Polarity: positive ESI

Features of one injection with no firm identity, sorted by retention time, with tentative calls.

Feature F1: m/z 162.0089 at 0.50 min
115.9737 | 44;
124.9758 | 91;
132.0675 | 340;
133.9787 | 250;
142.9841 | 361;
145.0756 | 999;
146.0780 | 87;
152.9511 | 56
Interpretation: Likely inorganic or metal-containing ion. A better scan would help confirm this.

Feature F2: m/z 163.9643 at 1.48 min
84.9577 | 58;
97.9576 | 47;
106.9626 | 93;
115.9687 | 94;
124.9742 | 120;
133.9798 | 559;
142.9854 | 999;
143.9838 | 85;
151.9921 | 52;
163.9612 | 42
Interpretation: Likely inorganic or metal-containing ion.

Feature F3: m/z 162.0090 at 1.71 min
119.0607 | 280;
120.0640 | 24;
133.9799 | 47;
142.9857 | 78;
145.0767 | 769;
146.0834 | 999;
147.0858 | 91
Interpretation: Likely inorganic or metal-containing ion. A better scan would help confirm this.

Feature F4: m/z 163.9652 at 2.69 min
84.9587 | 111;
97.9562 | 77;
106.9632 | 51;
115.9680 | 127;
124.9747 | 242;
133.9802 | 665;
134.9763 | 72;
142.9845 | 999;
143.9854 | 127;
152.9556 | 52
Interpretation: Likely inorganic or metal-containing ion.

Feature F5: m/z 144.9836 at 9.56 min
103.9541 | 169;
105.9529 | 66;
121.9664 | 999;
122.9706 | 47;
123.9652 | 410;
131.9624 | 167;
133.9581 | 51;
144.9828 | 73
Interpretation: Likely inorganic or metal-containing ion. A better scan would help confirm this.
